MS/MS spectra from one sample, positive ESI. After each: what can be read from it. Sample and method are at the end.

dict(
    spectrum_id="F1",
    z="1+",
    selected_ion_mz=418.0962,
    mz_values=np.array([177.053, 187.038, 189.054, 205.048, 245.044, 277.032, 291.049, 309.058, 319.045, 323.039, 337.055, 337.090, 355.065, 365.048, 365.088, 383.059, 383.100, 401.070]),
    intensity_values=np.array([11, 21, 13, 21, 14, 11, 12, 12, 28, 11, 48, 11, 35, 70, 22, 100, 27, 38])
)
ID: No confident formula. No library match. tR 0.9 min.

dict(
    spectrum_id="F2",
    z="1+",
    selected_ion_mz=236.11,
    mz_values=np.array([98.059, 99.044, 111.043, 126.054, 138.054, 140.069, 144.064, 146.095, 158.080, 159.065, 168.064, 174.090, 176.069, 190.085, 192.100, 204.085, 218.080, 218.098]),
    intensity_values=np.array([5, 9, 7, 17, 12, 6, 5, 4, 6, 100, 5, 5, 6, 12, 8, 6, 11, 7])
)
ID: No confident formula. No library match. tR 0.9 min.

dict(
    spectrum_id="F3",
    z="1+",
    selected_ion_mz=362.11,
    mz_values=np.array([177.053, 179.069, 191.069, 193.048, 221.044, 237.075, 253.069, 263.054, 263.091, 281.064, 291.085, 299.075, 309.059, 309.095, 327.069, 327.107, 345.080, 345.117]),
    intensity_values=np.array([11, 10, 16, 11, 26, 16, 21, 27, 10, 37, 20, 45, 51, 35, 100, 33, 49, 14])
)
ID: Likely metal adduct ion. Confidence 0.68. tR 1.0 min.

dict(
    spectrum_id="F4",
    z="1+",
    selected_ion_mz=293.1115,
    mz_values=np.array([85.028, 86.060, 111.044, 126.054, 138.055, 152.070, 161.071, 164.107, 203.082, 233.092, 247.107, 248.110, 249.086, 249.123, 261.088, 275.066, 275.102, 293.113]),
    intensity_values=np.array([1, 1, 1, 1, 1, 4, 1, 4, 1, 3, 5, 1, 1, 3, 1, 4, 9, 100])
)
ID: Fragments with one fitting formula: 164.107 C10H14NO+, 152.070 C8H10NO2+, 138.055 C7H8NO2+, 126.054 C6H8NO2+, 111.044 C6H7O2+, 86.060 C4H8NO+, 85.028 C4H5O2+. No confident formula. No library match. tR 1.0 min.

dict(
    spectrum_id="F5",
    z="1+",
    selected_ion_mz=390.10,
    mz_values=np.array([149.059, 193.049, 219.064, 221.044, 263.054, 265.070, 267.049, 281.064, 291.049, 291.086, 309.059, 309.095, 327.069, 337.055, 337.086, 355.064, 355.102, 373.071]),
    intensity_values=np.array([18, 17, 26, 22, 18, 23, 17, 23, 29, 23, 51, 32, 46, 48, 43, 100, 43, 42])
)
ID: No confident formula. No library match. tR 1.0 min.

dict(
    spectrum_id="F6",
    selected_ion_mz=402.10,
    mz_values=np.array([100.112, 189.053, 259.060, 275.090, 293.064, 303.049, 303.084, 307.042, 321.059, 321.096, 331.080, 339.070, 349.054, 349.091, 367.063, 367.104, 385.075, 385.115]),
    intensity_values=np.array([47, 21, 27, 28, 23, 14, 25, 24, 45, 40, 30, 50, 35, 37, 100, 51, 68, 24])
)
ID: Likely metal adduct ion. Confidence 0.53. tR 1.1 min.

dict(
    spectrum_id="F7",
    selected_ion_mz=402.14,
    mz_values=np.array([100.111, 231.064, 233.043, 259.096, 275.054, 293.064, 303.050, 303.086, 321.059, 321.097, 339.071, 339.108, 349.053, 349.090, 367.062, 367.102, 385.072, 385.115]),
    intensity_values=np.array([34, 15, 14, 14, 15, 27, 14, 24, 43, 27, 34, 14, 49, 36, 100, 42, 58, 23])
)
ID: Fragments with one fitting formula: 100.111 C6H14N+. No confident formula. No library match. tR 1.1 min.

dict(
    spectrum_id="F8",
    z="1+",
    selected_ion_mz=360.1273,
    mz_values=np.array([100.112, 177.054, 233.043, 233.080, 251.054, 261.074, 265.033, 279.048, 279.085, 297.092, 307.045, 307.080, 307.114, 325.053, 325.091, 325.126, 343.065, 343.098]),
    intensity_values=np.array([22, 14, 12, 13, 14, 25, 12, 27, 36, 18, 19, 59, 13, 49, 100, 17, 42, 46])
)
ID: Fragments with one fitting formula: 100.112 C6H14N+. No confident formula. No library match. tR 1.1 min.

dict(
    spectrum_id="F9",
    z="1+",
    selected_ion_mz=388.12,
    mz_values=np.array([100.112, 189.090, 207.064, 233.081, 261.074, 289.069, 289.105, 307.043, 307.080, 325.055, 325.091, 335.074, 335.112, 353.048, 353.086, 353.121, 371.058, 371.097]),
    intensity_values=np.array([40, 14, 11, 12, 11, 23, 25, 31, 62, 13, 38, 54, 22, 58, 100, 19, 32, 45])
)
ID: Fragments with one fitting formula: 100.112 C6H14N+. No confident formula. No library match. tR 1.1 min.

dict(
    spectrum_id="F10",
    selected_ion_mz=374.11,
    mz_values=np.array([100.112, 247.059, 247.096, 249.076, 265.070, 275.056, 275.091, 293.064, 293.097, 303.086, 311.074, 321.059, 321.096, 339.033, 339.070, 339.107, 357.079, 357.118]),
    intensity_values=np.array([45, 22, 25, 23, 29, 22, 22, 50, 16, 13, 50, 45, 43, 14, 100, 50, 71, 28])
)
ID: Likely metal adduct ion. Confidence 0.52. tR 1.1 min.

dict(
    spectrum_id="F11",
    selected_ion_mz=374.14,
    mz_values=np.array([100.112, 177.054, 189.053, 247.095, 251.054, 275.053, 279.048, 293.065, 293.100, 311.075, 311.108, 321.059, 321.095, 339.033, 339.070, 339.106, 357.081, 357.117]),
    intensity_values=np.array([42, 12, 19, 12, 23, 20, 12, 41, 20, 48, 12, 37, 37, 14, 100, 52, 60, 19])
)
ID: Fragments with one fitting formula: 100.112 C6H14N+. No confident formula. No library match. tR 1.1 min.

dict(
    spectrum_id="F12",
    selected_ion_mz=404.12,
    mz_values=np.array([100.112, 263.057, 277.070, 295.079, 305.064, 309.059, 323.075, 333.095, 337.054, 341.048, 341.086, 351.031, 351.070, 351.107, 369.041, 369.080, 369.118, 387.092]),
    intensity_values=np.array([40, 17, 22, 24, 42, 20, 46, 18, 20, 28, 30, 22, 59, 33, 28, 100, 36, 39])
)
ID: Likely metal adduct ion. Confidence 0.65. tR 1.2 min.

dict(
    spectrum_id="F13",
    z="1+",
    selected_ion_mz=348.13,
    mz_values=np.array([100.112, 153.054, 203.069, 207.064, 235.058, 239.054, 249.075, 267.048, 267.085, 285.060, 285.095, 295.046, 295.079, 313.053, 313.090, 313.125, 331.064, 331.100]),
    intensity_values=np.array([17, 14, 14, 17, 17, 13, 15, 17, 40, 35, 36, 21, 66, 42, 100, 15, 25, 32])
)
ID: Fragments with one fitting formula: 153.054 C8H9O3+, 100.112 C6H14N+. No confident formula. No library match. tR 1.2 min.

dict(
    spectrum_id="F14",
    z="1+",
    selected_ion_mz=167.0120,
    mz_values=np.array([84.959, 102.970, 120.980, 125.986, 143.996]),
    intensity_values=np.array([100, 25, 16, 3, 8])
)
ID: Likely inorganic or metal-containing ion. Confidence 0.80. tR 1.2 min.

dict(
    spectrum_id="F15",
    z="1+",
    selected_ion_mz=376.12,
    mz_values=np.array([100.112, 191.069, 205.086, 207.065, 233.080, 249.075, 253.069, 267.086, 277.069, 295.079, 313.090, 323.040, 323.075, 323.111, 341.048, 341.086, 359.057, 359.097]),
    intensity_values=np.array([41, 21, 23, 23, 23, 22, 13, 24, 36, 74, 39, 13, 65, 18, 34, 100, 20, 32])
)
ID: Fragments with one fitting formula: 100.112 C6H14N+. No confident formula. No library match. tR 1.2 min.

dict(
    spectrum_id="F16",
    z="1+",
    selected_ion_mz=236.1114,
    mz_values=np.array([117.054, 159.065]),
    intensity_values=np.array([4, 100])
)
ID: Fragments with one fitting formula: 159.065 C7H11O4+. No confident formula. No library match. tR 1.3 min.

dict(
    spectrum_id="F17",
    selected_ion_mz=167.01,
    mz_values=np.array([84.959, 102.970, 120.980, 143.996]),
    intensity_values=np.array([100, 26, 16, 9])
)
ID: Reads as calcium adduct ion (CaC3H8N2O2Na+). Confidence 0.86. tR 1.3 min.

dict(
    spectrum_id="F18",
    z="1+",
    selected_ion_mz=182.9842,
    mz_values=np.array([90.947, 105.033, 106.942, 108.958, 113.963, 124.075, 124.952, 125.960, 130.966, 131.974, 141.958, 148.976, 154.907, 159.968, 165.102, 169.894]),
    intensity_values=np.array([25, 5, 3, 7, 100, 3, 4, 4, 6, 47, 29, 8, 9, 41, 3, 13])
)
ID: Likely inorganic or metal-containing ion. Confidence 0.80. tR 1.3 min.

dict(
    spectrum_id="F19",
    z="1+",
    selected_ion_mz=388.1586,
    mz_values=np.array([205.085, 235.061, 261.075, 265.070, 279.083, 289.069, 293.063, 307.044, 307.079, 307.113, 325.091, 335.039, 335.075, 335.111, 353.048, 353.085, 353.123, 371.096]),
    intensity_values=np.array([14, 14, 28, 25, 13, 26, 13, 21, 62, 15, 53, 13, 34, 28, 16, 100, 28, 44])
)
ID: No confident formula. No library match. tR 1.5 min.

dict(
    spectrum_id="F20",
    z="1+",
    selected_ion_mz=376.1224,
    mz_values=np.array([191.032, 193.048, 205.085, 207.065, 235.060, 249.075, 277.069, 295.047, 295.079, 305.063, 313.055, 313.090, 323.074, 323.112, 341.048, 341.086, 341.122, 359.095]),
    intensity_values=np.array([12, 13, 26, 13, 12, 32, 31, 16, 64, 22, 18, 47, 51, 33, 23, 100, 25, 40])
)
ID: No confident formula. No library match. tR 1.6 min.

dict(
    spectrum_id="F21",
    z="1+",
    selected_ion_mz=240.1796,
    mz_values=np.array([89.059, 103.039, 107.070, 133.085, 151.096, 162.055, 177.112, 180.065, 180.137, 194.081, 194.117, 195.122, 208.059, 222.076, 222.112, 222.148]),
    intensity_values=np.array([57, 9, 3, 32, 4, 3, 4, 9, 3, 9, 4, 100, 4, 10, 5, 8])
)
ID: No confident formula. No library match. tR 1.6 min.

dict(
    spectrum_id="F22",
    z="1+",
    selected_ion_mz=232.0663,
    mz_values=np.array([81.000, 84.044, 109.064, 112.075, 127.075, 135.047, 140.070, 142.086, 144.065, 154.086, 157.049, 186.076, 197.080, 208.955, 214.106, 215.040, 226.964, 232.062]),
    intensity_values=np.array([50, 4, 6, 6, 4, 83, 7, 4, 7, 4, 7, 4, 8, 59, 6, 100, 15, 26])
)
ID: No confident formula. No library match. tR 1.7 min.

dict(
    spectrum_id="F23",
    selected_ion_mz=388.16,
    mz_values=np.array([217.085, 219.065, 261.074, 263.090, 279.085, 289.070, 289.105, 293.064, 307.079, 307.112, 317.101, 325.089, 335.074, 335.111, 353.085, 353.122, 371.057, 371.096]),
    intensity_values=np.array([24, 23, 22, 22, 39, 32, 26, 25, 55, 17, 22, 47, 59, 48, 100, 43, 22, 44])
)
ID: No confident formula. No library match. tR 1.9 min.

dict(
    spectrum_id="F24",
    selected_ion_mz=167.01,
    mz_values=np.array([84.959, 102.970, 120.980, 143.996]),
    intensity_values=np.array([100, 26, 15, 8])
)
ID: Reads as calcium adduct ion (CaC3H8N2O2Na+). Confidence 0.86. tR 2.0 min.

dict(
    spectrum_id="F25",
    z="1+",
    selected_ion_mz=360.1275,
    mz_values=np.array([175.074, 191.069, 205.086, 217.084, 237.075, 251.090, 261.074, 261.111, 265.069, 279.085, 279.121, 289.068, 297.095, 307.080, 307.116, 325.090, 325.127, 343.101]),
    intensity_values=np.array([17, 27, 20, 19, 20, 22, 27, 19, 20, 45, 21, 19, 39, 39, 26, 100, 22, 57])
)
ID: No confident formula. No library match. tR 2.0 min.

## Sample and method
Source given for the study: environmental samples
Acquired on: Q Exactive
Preparation in this study: Soil water solid phase extraction (PPL), eluted with methanol; reverse phase C18 LC-MS/MS, Q Exactive, positive electrospray.
Sample metadata: extract: solid phase extraction (PPL), methanol; material: soil dissolved organic matter; method: C18 reverse phase, positive mode, Q Exactive; setting: Amazon rain-forest soil
Title: Soil DOM
MassIVE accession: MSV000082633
